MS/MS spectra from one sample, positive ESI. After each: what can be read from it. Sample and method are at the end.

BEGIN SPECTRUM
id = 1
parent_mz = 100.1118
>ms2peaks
59.060: 100,
100.113: 63 (C6H14N+ precursor),
55.054: 62 (C4H7+ loss of C2H7N),
74.096: 54 (C4H12N+ loss of C2H2),
46.065: 47 (C2H8N+ loss of C4H6),
57.070: 45 (C4H9+ loss of C2H5N),
98.096: 23,
83.086: 19 (C6H11+ loss of NH3),
70.065: 16 (C4H8N+ loss of C2H6),
71.073: 9,
68.050: 5
END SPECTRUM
C6H14N+; most likely C6H13N as [M+H]+. No structure assigned. Confidence 0.97. tR 15.1 min.

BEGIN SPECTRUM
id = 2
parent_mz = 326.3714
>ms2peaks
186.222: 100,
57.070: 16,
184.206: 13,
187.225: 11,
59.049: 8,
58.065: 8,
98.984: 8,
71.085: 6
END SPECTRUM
Low-mass fragments fit 71.085 C5H11+, 59.049 C3H7O+, 58.065 C3H8N+, 57.070 C4H9+. tR 14.7 min.

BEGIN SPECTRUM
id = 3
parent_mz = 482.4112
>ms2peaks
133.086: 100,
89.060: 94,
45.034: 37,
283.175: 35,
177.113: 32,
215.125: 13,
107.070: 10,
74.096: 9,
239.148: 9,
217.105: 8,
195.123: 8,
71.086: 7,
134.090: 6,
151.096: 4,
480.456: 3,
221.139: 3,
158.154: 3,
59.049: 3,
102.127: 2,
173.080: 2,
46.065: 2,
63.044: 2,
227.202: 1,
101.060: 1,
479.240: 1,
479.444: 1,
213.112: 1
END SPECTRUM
Low-mass fragments fit 107.070 C4H11O3+, 89.060 C4H9O2+, 74.096 C4H12N+, 71.086 C5H11+, 45.034 C2H5O+. Possible markers: 89.060 (polyethylene glycol unit). tR 13.9 min.

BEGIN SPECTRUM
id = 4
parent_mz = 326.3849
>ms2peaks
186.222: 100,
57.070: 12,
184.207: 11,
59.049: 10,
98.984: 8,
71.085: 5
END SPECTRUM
Low-mass fragments fit 71.085 C5H11+, 59.049 C3H7O+, 57.070 C4H9+. tR 15.4 min.

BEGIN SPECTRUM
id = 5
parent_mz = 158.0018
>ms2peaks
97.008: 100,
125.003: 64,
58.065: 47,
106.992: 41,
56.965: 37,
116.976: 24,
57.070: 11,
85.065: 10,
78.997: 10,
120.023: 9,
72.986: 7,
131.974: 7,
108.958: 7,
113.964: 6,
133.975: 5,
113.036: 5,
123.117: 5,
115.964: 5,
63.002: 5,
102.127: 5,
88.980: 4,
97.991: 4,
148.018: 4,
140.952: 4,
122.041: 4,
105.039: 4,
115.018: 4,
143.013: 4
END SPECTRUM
No annotation. tR 15.9 min.

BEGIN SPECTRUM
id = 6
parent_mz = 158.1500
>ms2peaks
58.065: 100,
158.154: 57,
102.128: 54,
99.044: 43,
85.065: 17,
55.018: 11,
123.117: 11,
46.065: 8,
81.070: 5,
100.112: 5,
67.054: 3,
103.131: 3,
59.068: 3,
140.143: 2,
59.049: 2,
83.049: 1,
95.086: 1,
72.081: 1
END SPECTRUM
No annotation. tR 14.9 min.

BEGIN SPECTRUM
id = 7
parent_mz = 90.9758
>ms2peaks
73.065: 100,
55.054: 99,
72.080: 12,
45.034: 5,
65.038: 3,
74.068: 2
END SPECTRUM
Not annotated. tR 15.7 min.

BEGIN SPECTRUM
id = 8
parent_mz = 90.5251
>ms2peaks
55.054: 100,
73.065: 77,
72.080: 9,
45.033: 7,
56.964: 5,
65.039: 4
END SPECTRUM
Unassigned. tR 15.8 min.

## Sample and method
Species: Taonia atomaria
Instrument: LCMS-qTOF
Preparation in this study: Algal surface extracted for 5 s in methanol; analysed by LC-qTOF mass spectrometry.
Material: algal surface extract
Extract: methanol, 5 s surface dip
Title: Taonia atomaria EMPREINTES project
MassIVE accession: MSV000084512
